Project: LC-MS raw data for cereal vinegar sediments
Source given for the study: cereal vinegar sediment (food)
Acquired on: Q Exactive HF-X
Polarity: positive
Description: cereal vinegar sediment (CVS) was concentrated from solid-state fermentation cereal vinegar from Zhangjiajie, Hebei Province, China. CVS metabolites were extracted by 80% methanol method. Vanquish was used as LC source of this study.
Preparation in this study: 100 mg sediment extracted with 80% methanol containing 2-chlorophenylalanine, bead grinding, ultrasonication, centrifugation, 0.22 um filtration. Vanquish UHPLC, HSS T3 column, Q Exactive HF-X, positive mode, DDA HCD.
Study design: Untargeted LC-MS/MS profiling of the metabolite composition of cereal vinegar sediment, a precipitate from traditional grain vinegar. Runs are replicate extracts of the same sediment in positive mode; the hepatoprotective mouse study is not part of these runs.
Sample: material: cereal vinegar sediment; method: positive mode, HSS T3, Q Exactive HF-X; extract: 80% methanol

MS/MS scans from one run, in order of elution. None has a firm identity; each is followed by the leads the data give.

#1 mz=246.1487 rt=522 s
70.0659 41 C4H8N+
71.0692 19
81.0342 14 C5H5O+
86.0972 49 C5H12N+
87.1003 15
130.0502 8
148.0613 12
158.1183 9 C8H16NO2+ (C7H4 lost)
176.0706 20 C10H10NO2+ (C5H10 lost)
177.0229 44
186.0916 8 C12H12NO+ (C3H8O lost)
195.0336 10
200.0713 15
200.1074 12 C13H14NO+ (C2H6O lost)
203.1308 8 C13H17NO+•
204.1026 8 C12H14NO2+ (C3H6 lost)
216.1026 15 C13H14NO2+ (C2H6 lost)
218.0817 15
223.0280 9
228.0664 9
228.1023 15
246.1493 100 C15H20NO2+ (precursor)
Call: Tentative composition C15H20NO2+.

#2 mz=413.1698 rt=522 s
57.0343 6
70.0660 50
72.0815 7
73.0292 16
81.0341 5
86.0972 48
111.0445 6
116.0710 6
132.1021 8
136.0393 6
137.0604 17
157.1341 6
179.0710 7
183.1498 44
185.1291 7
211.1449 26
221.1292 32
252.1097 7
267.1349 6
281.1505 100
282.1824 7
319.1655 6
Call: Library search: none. No formula scored well. Fragments with one fitting formula: 157.1341 C8H17N2O+, 132.1021 C6H14NO2+, 116.0710 C5H10NO2+, 111.0445 C6H7O2+, 86.0972 C5H12N+, 81.0341 C5H5O+, 73.0292 C3H5O2+, 72.0815 C4H10N+, 70.0660 C4H8N+, 57.0343 C3H5O+. Possible markers: 86.0972 (leucine or isoleucine immonium), 70.0660 (proline immonium).

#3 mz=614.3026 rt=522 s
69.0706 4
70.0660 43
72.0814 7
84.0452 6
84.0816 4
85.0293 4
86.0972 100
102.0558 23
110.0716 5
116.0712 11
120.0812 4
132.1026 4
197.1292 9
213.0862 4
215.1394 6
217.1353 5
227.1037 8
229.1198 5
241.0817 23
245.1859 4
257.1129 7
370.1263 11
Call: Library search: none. No formula scored well. Fragments with one fitting formula: 116.0712 C5H10NO2+, 102.0558 C4H8NO2+, 86.0972 C5H12N+, 84.0452 C4H6NO+, 72.0814 C4H10N+, 70.0660 C4H8N+. Possible markers: 86.0972 (leucine or isoleucine immonium), 70.0660 (proline immonium).
